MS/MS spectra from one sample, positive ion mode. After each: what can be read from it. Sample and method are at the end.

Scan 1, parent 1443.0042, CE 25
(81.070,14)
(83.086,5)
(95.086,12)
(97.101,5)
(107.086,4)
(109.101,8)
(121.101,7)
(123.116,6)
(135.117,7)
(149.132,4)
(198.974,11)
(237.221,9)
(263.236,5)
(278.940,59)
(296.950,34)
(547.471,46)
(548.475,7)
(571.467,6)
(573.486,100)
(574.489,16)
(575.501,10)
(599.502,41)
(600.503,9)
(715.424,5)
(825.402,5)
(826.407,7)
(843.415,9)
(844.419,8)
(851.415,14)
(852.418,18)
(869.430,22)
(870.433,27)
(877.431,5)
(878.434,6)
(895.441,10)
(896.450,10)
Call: Small ions: 135.117 C10H15+, 123.116 C9H15+, 121.101 C9H13+, 109.101 C8H13+, 95.086 C7H11+, 83.086 C6H11+, 81.070 C6H9+. Eluted at 937 s.

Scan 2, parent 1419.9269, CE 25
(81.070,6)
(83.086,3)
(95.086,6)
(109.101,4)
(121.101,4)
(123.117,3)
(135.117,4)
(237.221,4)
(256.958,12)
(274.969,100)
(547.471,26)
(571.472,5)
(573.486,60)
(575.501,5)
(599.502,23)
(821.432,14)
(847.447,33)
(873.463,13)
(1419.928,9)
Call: Best ion formula, uncertain: C77H138NaO17P2+. Much of the strong signal is not assigned to this ion. Eluted at 938 s.

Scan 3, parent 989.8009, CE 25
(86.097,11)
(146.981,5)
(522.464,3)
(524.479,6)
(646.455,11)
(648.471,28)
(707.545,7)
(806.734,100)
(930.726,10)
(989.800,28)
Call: Ion formula C57H111N2NaO7P+; adduct and structure open. Eluted at 938 s.

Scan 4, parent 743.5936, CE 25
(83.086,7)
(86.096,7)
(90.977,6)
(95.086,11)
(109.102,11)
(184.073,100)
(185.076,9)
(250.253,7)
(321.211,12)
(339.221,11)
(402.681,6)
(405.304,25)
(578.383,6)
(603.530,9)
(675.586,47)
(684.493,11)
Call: Small ions: 109.102 C8H13+, 95.086 C7H11+, 86.096 C5H12N+. Eluted at 940 s.

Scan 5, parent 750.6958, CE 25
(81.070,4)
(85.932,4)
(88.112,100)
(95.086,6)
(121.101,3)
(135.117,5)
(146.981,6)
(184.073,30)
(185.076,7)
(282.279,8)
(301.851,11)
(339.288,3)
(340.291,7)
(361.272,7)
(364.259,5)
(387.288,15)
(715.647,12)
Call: Small ions: 95.086 C7H11+, 88.112 C5H14N+. Eluted at 940 s.

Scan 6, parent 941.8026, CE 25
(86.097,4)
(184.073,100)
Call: Best ion formula, uncertain: C55H110N2O7P+. Eluted at 941 s.
Assigned peaks: m/z 184.073 C5H15NO4P+

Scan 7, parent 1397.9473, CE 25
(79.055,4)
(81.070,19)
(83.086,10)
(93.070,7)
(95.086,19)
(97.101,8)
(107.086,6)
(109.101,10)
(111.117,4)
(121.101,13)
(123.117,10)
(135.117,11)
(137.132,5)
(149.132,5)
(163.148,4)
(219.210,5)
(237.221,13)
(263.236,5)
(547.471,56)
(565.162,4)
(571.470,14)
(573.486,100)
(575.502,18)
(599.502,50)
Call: Ion formula C77H139O17P2+; adduct and structure open. A better scan would help confirm this. Much of the strong signal is not assigned to this ion. Eluted at 941 s.

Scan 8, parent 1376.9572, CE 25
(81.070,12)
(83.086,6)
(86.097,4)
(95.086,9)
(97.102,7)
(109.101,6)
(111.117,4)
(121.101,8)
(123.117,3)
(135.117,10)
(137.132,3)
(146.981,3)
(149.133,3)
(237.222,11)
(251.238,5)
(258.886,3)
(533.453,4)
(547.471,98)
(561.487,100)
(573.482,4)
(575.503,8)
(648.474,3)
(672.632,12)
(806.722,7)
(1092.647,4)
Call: Small ions: 135.117 C10H15+, 121.101 C9H13+, 109.101 C8H13+, 97.102 C7H13+, 95.086 C7H11+, 83.086 C6H11+, 81.070 C6H9+. Eluted at 941 s.

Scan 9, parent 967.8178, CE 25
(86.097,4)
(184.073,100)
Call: Best ion formula, uncertain: C57H112N2O7P+. Eluted at 942 s.
Assigned peaks: m/z 184.073 C5H15NO4P+

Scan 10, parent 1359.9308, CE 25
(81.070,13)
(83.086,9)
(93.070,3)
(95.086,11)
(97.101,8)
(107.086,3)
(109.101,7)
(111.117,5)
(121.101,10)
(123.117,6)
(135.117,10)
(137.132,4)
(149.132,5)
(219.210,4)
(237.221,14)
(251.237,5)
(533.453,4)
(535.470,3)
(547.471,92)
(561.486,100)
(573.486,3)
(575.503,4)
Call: Small ions: 135.117 C10H15+, 123.117 C9H15+, 121.101 C9H13+, 111.117 C8H15+, 109.101 C8H13+, 97.101 C7H13+, 95.086 C7H11+, 83.086 C6H11+, 81.070 C6H9+. Eluted at 942 s.

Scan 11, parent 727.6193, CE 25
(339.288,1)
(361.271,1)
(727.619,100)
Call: Best ion formula, uncertain: C45H84NaO5+. Eluted at 944 s.
Assigned peaks: m/z 339.288 C19H40NaO3+ | m/z 361.271 C21H38NaO3+ | m/z 727.619 C45H84NaO5+ (precursor)

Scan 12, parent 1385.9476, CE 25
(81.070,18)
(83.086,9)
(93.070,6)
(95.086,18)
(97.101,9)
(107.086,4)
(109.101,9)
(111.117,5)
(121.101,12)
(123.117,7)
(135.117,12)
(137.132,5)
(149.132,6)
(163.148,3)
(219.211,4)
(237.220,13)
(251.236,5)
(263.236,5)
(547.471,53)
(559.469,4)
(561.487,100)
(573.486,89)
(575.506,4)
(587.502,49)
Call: Small ions: 149.132 C11H17+, 135.117 C10H15+, 123.117 C9H15+, 121.101 C9H13+, 109.101 C8H13+, 97.101 C7H13+, 95.086 C7H11+, 93.070 C7H9+, 83.086 C6H11+, 81.070 C6H9+. Eluted at 947 s.

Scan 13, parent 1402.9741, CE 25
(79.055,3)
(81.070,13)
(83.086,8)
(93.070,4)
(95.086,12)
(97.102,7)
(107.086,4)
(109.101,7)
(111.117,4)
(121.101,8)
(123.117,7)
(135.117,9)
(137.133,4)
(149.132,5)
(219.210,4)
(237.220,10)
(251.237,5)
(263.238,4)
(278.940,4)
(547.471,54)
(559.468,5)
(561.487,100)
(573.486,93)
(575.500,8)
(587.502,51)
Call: Small ions: 135.117 C10H15+, 123.117 C9H15+, 121.101 C9H13+, 109.101 C8H13+, 97.102 C7H13+, 95.086 C7H11+, 83.086 C6H11+, 81.070 C6H9+. Eluted at 948 s.

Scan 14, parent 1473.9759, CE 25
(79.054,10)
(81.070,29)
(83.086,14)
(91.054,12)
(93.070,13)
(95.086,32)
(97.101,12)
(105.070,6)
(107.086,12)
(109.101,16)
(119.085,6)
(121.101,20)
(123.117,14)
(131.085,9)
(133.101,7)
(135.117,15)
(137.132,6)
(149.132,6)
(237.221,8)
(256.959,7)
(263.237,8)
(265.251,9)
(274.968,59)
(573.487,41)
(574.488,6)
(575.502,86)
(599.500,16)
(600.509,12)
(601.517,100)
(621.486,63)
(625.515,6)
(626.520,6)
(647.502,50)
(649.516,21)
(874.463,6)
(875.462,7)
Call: Small ions: 149.132 C11H17+, 137.132 C10H17+, 135.117 C10H15+, 133.101 C10H13+, 131.085 C10H11+, 123.117 C9H15+, 121.101 C9H13+, 119.085 C9H11+, 109.101 C8H13+, 107.086 C8H11+, 105.070 C8H9+, 97.101 C7H13+, 95.086 C7H11+, 93.070 C7H9+, 91.054 C7H7+, 83.086 C6H11+, 81.070 C6H9+, 79.054 C6H7+. Eluted at 949 s.

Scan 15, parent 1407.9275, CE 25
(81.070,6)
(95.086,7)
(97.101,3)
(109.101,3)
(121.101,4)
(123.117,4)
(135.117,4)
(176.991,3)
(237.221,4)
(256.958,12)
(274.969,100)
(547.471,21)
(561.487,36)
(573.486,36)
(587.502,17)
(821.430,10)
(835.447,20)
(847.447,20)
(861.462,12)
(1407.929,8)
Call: Small ions: 95.086 C7H11+, 81.070 C6H9+. Eluted at 950 s.

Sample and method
Sample origin: Homo sapiens
Mass spectrometer: ABI Sciex 6600 TripleTOF
Strain: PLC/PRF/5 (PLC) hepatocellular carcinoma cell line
Genotype: circLARP2 knockout
Material: Cultured cells
Run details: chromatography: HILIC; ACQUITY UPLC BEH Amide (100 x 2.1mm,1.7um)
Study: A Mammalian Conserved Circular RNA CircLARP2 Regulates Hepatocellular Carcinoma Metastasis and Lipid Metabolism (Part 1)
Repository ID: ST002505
